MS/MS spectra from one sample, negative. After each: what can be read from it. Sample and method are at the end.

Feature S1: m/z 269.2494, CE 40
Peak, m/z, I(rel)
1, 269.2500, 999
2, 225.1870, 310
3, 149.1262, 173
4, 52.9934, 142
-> Ion formula C17H33O2-; adduct and structure open. The spectrum may be mixed. tR 12.8 min.

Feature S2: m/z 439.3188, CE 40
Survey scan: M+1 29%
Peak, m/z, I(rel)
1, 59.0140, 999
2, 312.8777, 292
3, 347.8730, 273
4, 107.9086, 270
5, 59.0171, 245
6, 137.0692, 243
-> Candidate ion formulas, none certain: C24H43N2O5- (42% of fragment height). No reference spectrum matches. tR 12.8 min.

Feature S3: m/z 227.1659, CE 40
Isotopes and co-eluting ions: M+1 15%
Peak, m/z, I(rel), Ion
1, 227.1658, 999, C13H23O3- (precursor)
2, 183.1753, 454, C12H23O- (loss of CO2)
3, 71.0504, 259, C4H7O-
4, 209.1570, 165, 
5, 140.9313, 135, 
6, 139.9348, 121, 
7, 174.0385, 95, 
8, 101.8969, 88, 
-> Ion formula C13H23O3-; adduct and structure open. A better scan would help confirm this. tR 12.9 min.

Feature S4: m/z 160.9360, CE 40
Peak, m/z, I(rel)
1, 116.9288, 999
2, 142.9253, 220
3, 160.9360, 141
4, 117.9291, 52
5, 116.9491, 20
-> Likely inorganic or metal-containing ion. tR 13.0 min.

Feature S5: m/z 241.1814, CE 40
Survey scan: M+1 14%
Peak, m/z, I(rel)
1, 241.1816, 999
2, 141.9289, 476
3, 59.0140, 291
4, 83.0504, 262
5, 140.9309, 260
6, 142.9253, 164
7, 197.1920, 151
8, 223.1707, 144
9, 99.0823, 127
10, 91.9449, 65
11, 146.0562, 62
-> C14H25O3-; most likely C14H26O3 as [M-H]-. No structure assigned. tR 12.8 min.

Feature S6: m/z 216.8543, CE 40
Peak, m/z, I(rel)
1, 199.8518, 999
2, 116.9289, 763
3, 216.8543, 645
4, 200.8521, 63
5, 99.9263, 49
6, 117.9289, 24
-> Likely inorganic or metal-containing ion. tR 12.8 min.

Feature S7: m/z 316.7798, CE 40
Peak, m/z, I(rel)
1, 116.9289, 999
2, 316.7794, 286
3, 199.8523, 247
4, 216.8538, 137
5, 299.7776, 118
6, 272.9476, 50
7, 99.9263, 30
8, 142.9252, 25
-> Likely inorganic or metal-containing ion. tR 12.8 min.

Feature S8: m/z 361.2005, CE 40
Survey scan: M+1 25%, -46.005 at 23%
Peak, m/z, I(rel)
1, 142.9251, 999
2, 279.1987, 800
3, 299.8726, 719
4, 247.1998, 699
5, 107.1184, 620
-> Tentative composition C19H30NaO5-. Another ion of the same compound would help confirm this. Some main peaks are unassigned, so the spectrum may be mixed. tR 12.8 min.

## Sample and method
Organism or sample type: Mus musculus
Acquired on: Thermo Q Exactive HF hybrid Orbitrap
Study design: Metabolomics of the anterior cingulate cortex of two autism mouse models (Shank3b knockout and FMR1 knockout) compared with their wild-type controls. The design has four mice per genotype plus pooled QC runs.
Material: anterior cingulate cortex
Genotype: FMR1 knockout
This injection: sample source: Anterior Cingulate Cortex; treatment: KO; chromatography: Reversed phase; Thermo Hypersil GOLD aQ (100 x 2.1mm,1.9um)
Title: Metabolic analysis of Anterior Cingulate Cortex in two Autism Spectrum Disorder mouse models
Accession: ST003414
